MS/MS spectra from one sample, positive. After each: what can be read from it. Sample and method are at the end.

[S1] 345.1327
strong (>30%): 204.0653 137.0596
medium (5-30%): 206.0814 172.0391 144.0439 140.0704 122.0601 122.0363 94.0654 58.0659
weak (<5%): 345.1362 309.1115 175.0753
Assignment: By mass alone: 140.0704 C7H10NO2+, 122.0601 C7H8NO+, 94.0654 C6H8N+. No confident formula. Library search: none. Energy setting: 27.5.

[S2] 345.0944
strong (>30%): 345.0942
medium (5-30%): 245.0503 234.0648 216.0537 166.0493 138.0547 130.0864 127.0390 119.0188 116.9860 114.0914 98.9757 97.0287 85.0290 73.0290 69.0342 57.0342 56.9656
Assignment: Neutral losses: C5H7NO3 to 216.0537. By mass alone: 138.0547 C7H8NO2+, 130.0864 C6H12NO2+, 127.0390 C6H7O3+, 114.0914 C6H12NO+, 97.0287 C5H5O2+, 85.0290 C4H5O2+, 73.0290 C3H5O2+. No confident formula. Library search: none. Energy setting: 27.5.

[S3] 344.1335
strong (>30%): 165.0545 [C9H9O3+] 147.0438 [C9H7O2+]
medium (5-30%): 119.0493 [C8H7O+] 85.0289 [C4H5O2+]
weak (<5%): 91.0546 [C7H7+] 69.0342 [C4H5O+]
Assignment: [M+NH4]+ of C15H18O8; a weak lead is Coumaroyl Hexoside, O=C(C=Cc1ccc(O)cc1)OC1OC(CO)C(O)C(O)C1O or something close to it. Energy setting: 27.5.
Candidates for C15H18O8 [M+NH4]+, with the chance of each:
- Coumaroyl Hexoside, O=C(C=Cc1ccc(O)cc1)OC1OC(CO)C(O)C(O)C1O: 0.55
- O=C(C=Cc1ccccc1O)OC1OC(CO)C(O)C(O)C1O: 0.05
- O=C(C=Cc1ccc(O)cc1)OCC1OC(O)C(O)C(O)C1O: 0.04
- O=C(O)C=Cc1ccc(OC2OC(CO)C(O)C(O)C2O)cc1: 0.04
- something else: 0.32

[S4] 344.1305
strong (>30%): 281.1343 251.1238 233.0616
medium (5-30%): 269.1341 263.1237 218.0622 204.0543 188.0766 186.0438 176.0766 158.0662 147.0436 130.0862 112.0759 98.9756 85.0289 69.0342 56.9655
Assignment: By mass alone: 130.0862 C6H12NO2+, 112.0759 C6H10NO+, 85.0289 C4H5O2+. No confident formula. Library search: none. Energy setting: 27.5.

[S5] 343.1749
strong (>30%): 163.1117 [C11H15O+]
medium (5-30%): 181.1221 [C11H17O2+] 145.1012 [C11H13+] 145.0493 [C6H9O4+] 135.1170 [C10H15+] 127.0390 [C6H7O3+] 125.0598 [C7H9O2+] 121.1013 [C9H13+] 107.0858 [C8H11+] 105.0702 [C8H9+] 97.0288 [C5H5O2+] 95.0496 [C6H7O+] 93.0703 [C7H9+] 85.0290 [C4H5O2+] 83.0497 [C5H7O+] 81.0705 [C6H9+] 69.0342 [C4H5O+] 58.0659
Assignment: Likely formula C17H26O7 ([M+H]+, ion C17H27O7+). Energy setting: 27.5.
Candidates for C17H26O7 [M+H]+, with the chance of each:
- Jasmolone glucoside, CCC=CCC1=C(C)C(OC2OC(CO)C(O)C(O)C2O)CC1=O: 0.13
- something else: 0.87

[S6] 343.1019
strong (>30%): 163.0388 [C9H7O3+]
medium (5-30%): 181.0493 [C9H9O4+] 145.0282 [C9H5O2+] 135.0439 [C8H7O2+] 117.0336 [C8H5O+]
weak (<5%): 137.0596 [C8H9O2+] 133.0647 [C9H9O+] 89.0391 [C7H5+]
Assignment: [M+H]+ of C15H18O9; a weak lead is Caffeic acid hexoside, O=C(C=Cc1ccc(O)c(O)c1)OC1OC(CO)C(O)C(O)C1O or something close to it. Energy setting: 27.5.
Candidates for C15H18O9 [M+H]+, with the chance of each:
- Caffeic acid hexoside, O=C(C=Cc1ccc(O)c(O)c1)OC1OC(CO)C(O)C(O)C1O: 0.58
- Caffeic acid 3-glucoside, O=C(O)C=Cc1ccc(O)c(OC2OC(CO)C(O)C(O)C2O)c1: 0.04
- something else: 0.38

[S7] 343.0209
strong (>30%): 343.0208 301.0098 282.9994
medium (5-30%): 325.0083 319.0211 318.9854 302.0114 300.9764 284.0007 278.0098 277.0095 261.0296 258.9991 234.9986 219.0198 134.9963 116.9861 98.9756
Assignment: Likely metal adduct ion. Energy setting: 27.5.

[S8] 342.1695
strong (>30%): 342.1696 [C20H24NO4+ (precursor)] 297.1117 [C18H17O4+ (loss of C2H7N)] 265.0857 [C17H13O3+ (loss of C3H11NO)] 58.0659 [C3H8N+]
medium (5-30%): 282.0883 [C17H14O4+•] 237.0910 [C16H13O2+] 222.0671 191.0853 [C15H11+]
weak (<5%): 299.1271 219.0802 209.0957 [C15H13O+] 207.0802 [C15H11O+] 205.0647
Assignment: Composition C20H24NO4+; not identified further. Energy setting: 27.5.
Candidates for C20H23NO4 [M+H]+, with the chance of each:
- Magnoflorine, COc1cc2c3c(c1[O-])-c1c(ccc(OC)c1O)CC3[N+](C)(C)CC2: 0.30
- something else: 0.70

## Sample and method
Source given for the study: Ziziphus jujuba
Instrument: Q Exactive
Data set: Reference metabolome of Ziziphus jujuba, several tissues, redundant spectra removed
